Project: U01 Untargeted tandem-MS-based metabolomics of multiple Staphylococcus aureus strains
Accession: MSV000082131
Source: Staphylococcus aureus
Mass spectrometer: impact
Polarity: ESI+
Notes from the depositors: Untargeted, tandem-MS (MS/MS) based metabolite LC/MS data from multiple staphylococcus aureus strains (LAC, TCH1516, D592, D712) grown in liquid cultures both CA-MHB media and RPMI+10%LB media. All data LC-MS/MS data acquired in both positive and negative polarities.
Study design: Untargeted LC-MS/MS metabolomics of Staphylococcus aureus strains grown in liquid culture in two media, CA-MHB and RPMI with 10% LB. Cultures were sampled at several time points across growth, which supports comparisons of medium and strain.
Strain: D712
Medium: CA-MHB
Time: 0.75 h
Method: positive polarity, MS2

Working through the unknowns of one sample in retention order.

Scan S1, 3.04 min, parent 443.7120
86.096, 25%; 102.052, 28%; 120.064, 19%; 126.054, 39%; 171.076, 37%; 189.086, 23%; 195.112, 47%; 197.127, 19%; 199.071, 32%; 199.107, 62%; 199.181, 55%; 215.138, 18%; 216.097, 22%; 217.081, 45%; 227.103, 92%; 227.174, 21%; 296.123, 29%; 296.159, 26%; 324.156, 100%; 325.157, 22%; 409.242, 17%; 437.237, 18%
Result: Low-mass fragments fit 120.064 C4H10NO3+, 86.096 C5H12N+. Possible markers: 86.096 (leucine or isoleucine immonium).

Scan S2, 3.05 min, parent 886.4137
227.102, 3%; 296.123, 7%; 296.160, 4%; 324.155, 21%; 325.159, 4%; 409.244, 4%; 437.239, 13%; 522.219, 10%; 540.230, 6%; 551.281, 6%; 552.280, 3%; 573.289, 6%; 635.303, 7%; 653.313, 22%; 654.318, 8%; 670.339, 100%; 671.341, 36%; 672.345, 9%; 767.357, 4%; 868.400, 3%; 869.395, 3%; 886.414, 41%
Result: Likely formula C37H59N9O16 ([M+H]+, ion C37H60N9O16+). A better scan would help confirm this.

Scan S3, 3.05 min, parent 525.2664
130.049, 8% (C5H8NO3+); 147.076, 33% (C5H11N2O3+); 217.121, 3%; 226.118, 4% (C10H16N3O3+); 227.102, 12%; 244.129, 100% (C10H18N3O4+); 245.133, 11%; 340.133, 4%
Result: Likely formula C23H36N6O8 ([M+H]+, ion C23H37N6O8+). Class: Polypeptides.
Chance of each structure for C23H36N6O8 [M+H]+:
  CC(C)CC(NC(=O)CNC(=O)C1CCC(=O)N1)C(=O)N1CCCC1C(=O)NC(CCC(N)=O)C(=O)O (in silico) (6%)
  CCC(C)C(NC(=O)CNC(=O)C1CCC(=O)N1)C(=O)N1CCCC1C(=O)NC(CCC(N)=O)C(=O)O (in silico) (4%)
  other (90%)

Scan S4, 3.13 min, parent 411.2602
98.095, 7% (C6H12N+); 112.111, 9% (C7H14N+); 113.070, 4%; 139.123, 5% (C8H15N2+); 141.138, 13% (C8H17N2+); 153.101, 100% (C8H13N2O+); 154.105, 8%; 169.133, 58% (C9H17N2O+); 170.136, 4%; 181.097, 33% (C9H13N2O2+); 197.128, 45% (C10H17N2O2+); 198.131, 3%; 199.107, 5% (C9H15N2O3+); 213.122, 3%; 215.138, 88% (C10H19N2O3+); 216.143, 8%; 280.164, 3%; 298.175, 50% (C14H24N3O4+); 299.179, 7%
Result: Likely formula C20H34N4O5 ([M+H]+, ion C20H35N4O5+).

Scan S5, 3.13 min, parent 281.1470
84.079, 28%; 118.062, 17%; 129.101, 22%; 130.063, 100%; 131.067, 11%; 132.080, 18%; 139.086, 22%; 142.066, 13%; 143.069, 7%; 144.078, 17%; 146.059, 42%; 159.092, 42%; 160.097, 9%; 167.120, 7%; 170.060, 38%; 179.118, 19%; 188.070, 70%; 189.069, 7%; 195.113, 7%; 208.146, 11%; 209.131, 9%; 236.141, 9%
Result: Ranked ion formulas (unconfirmed): C14H21N2O4+ (score 0.12, explains 81%).

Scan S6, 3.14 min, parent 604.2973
116.069, 15% (C5H10NO2+); 136.075, 45% (C8H10NO+); 169.133, 58% (C9H17N2O+); 197.128, 61% (C10H17N2O2+); 227.103, 81% (C10H15N2O4+); 228.106, 10%; 229.118, 15% (C10H17N2O4+); 233.129, 77% (C13H17N2O2+); 234.132, 11%; 245.112, 14% (C10H17N2O5+); 261.124, 100%; 262.127, 16%; 326.171, 86%; 327.174, 17%; 342.183, 13% (C12H28N3O8+); 360.192, 42%; 361.196, 8%; 441.235, 31%; 461.240, 18%; 489.235, 91%; 490.239, 25%; 604.297, 76% (C29H42N5O9+ (precursor))
Result: [M+H]+ of C29H41N5O9; probably beta-casochemotide-1, CC(C)C(NC(=O)C1CCCN1C(=O)C(N)Cc1ccc(O)cc1)C(=O)NC(CCC(=O)O)C(=O)N1CCCC1C(=O)O or a near isomer. Class: Polypeptides.
Chance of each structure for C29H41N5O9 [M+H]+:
  beta-casochemotide-1, CC(C)C(NC(=O)C1CCCN1C(=O)C(N)Cc1ccc(O)cc1)C(=O)NC(CCC(=O)O)C(=O)N1CCCC1C(=O)O (74%)
  other (26%)

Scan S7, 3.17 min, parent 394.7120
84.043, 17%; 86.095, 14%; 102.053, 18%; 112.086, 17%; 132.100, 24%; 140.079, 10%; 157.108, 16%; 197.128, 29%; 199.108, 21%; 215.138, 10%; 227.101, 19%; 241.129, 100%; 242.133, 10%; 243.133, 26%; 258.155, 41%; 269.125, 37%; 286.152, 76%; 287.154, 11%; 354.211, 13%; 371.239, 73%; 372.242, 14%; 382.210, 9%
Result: Low-mass fragments fit 102.053 C4H8NO2+, 86.095 C5H12N+.

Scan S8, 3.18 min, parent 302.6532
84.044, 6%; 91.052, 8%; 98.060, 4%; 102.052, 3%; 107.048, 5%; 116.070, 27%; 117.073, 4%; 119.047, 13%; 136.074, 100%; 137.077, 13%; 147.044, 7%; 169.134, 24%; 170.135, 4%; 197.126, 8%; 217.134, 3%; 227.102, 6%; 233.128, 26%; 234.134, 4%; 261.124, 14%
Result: Low-mass fragments fit 84.044 C4H6NO+.

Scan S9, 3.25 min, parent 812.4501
158.091, 7% (C6H12N3O2+); 183.149, 12% (C10H19N2O+); 186.087, 23% (C7H12N3O3+); 211.144, 22% (C11H19N2O2+); 217.118, 36%; 257.160, 7% (C11H21N4O3+); 268.166, 5%; 285.155, 40%; 286.159, 6%; 294.180, 10% (C15H24N3O3+); 312.192, 79%; 313.194, 13%; 318.166, 33%; 319.171, 5%; 382.210, 6%; 497.274, 5%; 510.290, 6%; 528.302, 100%; 529.306, 27%; 596.340, 20%; 597.343, 6%; 812.451, 16% (C36H62N9O12+ (precursor))
Result: Likely formula C36H61N9O12 ([M+H]+, ion C36H62N9O12+).

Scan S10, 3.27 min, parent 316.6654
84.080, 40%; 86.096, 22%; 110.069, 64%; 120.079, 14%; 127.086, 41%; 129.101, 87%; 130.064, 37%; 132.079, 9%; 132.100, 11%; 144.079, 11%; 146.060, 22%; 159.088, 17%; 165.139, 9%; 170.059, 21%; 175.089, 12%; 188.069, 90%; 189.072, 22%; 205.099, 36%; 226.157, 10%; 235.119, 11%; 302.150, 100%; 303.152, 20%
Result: Low-mass fragments fit 86.096 C5H12N+, 84.080 C5H10N+. Possible markers: 86.096 (leucine or isoleucine immonium), 84.080 (lysine or pipecolate immonium).

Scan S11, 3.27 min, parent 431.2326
86.095, 4%; 150.057, 5% (C5H12NO2S+); 157.133, 15% (C8H17N2O+); 173.127, 3%; 247.111, 100% (C10H19N2O3S+); 248.115, 12%; 249.106, 6%
Result: Tentatively CCC(C)C(NC(=O)C(C)N)C(=O)N1CCCC1C(=O)NC(CCSC)C(=O)O or a related isomer (C19H34N4O5S, [M+H]+). Class: Polypeptides.
Chance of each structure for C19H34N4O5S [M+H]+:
  CCC(C)C(NC(=O)C(C)N)C(=O)N1CCCC1C(=O)NC(CCSC)C(=O)O (35%)
  CSCCC(NC(=O)C1CCCN1C(=O)C(CC(C)C)NC(=O)C(C)N)C(=O)O (18%)
  other (47%)

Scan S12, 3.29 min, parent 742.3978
155.081, 9% (C7H11N2O2+); 169.133, 10% (C9H17N2O+); 197.128, 12% (C10H17N2O2+); 247.129, 7%; 254.149, 7% (C12H20N3O3+); 284.124, 68%; 285.127, 8%; 300.155, 7%; 355.197, 10%; 369.213, 20%; 383.192, 52%; 384.196, 10%; 397.208, 46%; 398.211, 10%; 468.280, 26%; 496.275, 55%; 497.278, 14%; 567.347, 7%; 595.344, 18%; 643.328, 23% (C28H47N6O11+ loss of C5H9NO); 644.330, 9%; 742.396, 100% (C33H56N7O12+ (precursor))
Result: Tentatively CCC(C)C(NC(=O)C(CCC(=O)O)NC(=O)CNC(=O)C1CCCN1C(=O)C(N)C(C)C)C(=O)NC(C(=O)NC(CCC(=O)O)C(=O)O)C(C)C or a related isomer (C33H55N7O12, [M+H]+).
Chance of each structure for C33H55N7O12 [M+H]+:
  CCC(C)C(NC(=O)C(CCC(=O)O)NC(=O)CNC(=O)C1CCCN1C(=O)C(N)C(C)C)C(=O)NC(C(=O)NC(CCC(=O)O)C(=O)O)C(C)C (62%)
  CC(C)CC(NC(=O)C(CCC(=O)O)NC(=O)CNC(=O)C1CCCN1C(=O)C(N)C(C)C)C(=O)NC(C(=O)NC(CCC(=O)O)C(=O)O)C(C)C (in silico) (3%)
  other (35%)

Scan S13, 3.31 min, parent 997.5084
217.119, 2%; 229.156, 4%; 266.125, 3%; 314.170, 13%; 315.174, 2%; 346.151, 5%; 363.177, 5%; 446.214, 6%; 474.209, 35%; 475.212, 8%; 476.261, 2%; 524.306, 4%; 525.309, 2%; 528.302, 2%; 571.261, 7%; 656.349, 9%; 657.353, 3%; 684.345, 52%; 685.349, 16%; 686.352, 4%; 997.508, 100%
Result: Likely formula C46H68N12O13 ([M+H]+, ion C46H69N12O13+).
Chance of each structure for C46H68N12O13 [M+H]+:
  CC(C)CC(NC(=O)C1CCCN1C(=O)C(CCC(N)=O)NC(=O)C(Cc1cnc[nH]1)NC(=O)C1CCCN1C(=O)C1CCC(=O)N1)C(=O)N1CCCC1C(=O)N1CCCC1C(=O)NC(C(=O)O)C(C)O (in silico) (8%)
  CCC(C)C(NC(=O)C1CCCN1C(=O)C(CCC(N)=O)NC(=O)C(Cc1cnc[nH]1)NC(=O)C1CCCN1C(=O)C1CCC(=O)N1)C(=O)N1CCCC1C(=O)N1CCCC1C(=O)NC(C(=O)O)C(C)O (in silico) (3%)
  other (89%)

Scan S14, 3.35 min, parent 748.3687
129.101, 4%; 147.112, 7% (C6H15N2O2+); 185.092, 3%; 217.133, 19% (C13H17N2O+); 218.136, 3%; 226.155, 11% (C11H20N3O2+); 233.095, 10%; 244.165, 100% (C11H22N3O3+); 245.128, 13% (C14H17N2O2+); 245.169, 11%; 261.090, 22%; 340.132, 4%; 358.144, 10%; 391.234, 7%; 488.287, 38%; 489.290, 10%; 505.211, 3%; 619.328, 5%; 730.358, 9% (C35H52N7O8S+ loss of H2O); 731.361, 4%; 748.369, 94% (C35H54N7O9S+ (precursor))
Result: [M+H]+ of C35H53N7O9S; probably CSCCC(NC(=O)C(N)CCC(=O)O)C(=O)N1CCCC1C(=O)NC(Cc1ccccc1)C(=O)N1CCCC1C(=O)NC(CCCCN)C(=O)O or a near isomer. Class: Polypeptides.
Chance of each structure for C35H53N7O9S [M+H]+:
  CSCCC(NC(=O)C(N)CCC(=O)O)C(=O)N1CCCC1C(=O)NC(Cc1ccccc1)C(=O)N1CCCC1C(=O)NC(CCCCN)C(=O)O (76%)
  other (24%)

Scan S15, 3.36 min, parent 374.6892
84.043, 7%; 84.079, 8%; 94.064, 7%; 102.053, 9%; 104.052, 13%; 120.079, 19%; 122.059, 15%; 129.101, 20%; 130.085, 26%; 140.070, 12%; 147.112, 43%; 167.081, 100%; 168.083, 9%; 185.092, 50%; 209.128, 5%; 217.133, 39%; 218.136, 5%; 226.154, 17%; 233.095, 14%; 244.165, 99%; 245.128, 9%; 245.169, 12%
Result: Low-mass fragments fit 102.053 C4H8NO2+, 84.079 C5H10N+.

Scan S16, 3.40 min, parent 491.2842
86.095, 3%; 102.054, 3%; 166.086, 5% (C9H12NO2+); 181.096, 5% (C9H13N2O2+); 185.164, 14% (C10H21N2O+); 201.123, 16% (C9H17N2O3+); 209.091, 5% (C10H13N2O3+); 229.118, 5% (C10H17N2O4+); 263.139, 100% (C14H19N2O3+); 264.142, 15%; 279.134, 95% (C14H19N2O4+); 280.137, 17%
Result: Best ion formula, uncertain: C25H39N4O6+.

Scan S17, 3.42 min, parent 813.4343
183.149, 22% (C10H19N2O+); 187.071, 6%; 211.144, 32% (C11H19N2O2+); 217.118, 50%; 244.128, 6%; 286.140, 11%; 294.181, 19% (C15H24N3O3+); 312.192, 95%; 313.195, 15%; 318.166, 44%; 383.193, 13%; 387.188, 6%; 496.276, 12%; 498.256, 11%; 510.292, 7%; 528.302, 100%; 529.305, 30%; 569.329, 7%; 579.312, 8%; 597.325, 64%; 598.329, 20%; 813.435, 32% (C36H61N8O13+ (precursor))
Result: Likely formula C36H60N8O13 ([M+H]+, ion C36H61N8O13+).

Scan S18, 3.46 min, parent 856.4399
155.081, 5% (C7H11N2O2+); 186.123, 7% (C8H16N3O2+); 214.118, 5% (C9H16N3O3+); 256.128, 3%; 284.124, 47%; 285.127, 6%; 369.213, 16%; 370.217, 4%; 397.208, 46%; 398.211, 9%; 468.282, 6%; 496.276, 24%; 497.235, 6%; 497.278, 7%; 610.320, 13%; 611.321, 4%; 625.318, 3%; 643.329, 100%; 644.332, 30%; 645.334, 6%; 709.386, 8%; 856.440, 28% (C37H62N9O14+ (precursor))
Result: Likely formula C37H61N9O14 ([M+H]+, ion C37H62N9O14+). Class: Carboxylic acids and derivatives.
Chance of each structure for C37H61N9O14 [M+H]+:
  CCC(C)C(NC(=O)C(CCC(=O)O)NC(=O)CNC(=O)C1CCCN1C(=O)C(NC(=O)C(N)CC(N)=O)C(C)C)C(=O)NC(C(=O)NC(CCC(=O)O)C(=O)O)C(C)C (in silico) (7%)
  CC(C)CC(NC(=O)C(CCC(=O)O)NC(=O)CNC(=O)C1CCCN1C(=O)C(NC(=O)C(N)CC(N)=O)C(C)C)C(=O)NC(C(=O)NC(CCC(=O)O)C(=O)O)C(C)C (in silico) (4%)
  other (89%)

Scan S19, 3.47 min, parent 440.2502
86.095, 28% (C5H12N+); 110.069, 47%; 120.080, 35% (C8H10N+); 127.085, 33%; 129.104, 96%; 141.103, 41% (C7H13N2O+); 147.074, 58%; 167.081, 59% (C8H11N2O2+); 185.091, 33% (C8H13N2O3+); 186.125, 100%; 215.137, 32% (C10H19N2O3+); 217.133, 46% (C13H17N2O+); 226.156, 67%; 229.153, 43% (C11H21N2O3+); 233.101, 26%; 235.124, 30%; 244.130, 67%; 244.163, 37% (C11H22N3O3+); 245.127, 28% (C14H17N2O2+); 276.155, 34% (C11H22N3O5+); 284.126, 34% (C17H18NO3+); 373.208, 70% (C16H29N4O6+ loss of C4H5N)
Result: Likely formula C20H33N5O6 ([M+H]+, ion C20H34N5O6+). A better scan would help confirm this.
Chance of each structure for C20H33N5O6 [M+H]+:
  CC(C)C(NC(=O)C1CCCN1)C(=O)N1CCCC1C(=O)NC(CCC(N)=O)C(=O)O (in silico) (13%)
  other (87%)

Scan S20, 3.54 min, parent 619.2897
126.054, 3%; 147.076, 9% (C5H11N2O3+); 195.112, 5% (C10H15N2O2+); 226.118, 3%; 227.103, 3%; 229.155, 15% (C11H21N2O3+); 244.129, 63% (C10H18N3O4+); 245.130, 9%; 251.121, 14%; 279.117, 5%; 341.182, 100%; 342.185, 19%; 345.177, 6%; 455.989, 4%; 475.995, 3%; 477.991, 7%; 540.006, 19%; 558.016, 5%
Result: Likely formula C29H42N6O7S ([M+H]+, ion C29H43N6O7S+). Class: Polypeptides.
Chance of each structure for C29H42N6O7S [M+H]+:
  CSCCC(N)C(=O)NC(Cc1ccccc1)C(=O)N1CCCC1C(=O)N1CCCC1C(=O)NC(CCC(N)=O)C(=O)O (in silico) (19%)
  other (81%)

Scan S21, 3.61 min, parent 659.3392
171.112, 3%; 217.133, 21% (C13H17N2O+); 245.114, 100%; 246.117, 11%; 268.165, 9% (C13H22N3O3+); 387.238, 4%; 392.182, 6%; 415.234, 3%; 489.234, 18%; 490.237, 5%
Result: [M+H]+ of C32H46N6O9; probably CC(NC(=O)C(N)C(C)C)C(=O)N1CCCC1C(=O)NC(Cc1ccccc1)C(=O)N1CCCC1C(=O)NC(CCC(=O)O)C(=O)O or a near isomer. Class: Carboxylic acids and derivatives.
Chance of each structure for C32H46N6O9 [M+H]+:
  CC(NC(=O)C(N)C(C)C)C(=O)N1CCCC1C(=O)NC(Cc1ccccc1)C(=O)N1CCCC1C(=O)NC(CCC(=O)O)C(=O)O (80%)
  other (20%)

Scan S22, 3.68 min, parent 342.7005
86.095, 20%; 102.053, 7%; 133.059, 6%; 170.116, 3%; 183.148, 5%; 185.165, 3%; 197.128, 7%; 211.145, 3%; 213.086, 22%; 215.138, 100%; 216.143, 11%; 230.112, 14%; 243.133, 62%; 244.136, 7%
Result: Low-mass fragments fit 102.053 C4H8NO2+, 86.095 C5H12N+. Possible markers: 86.095 (leucine or isoleucine immonium).
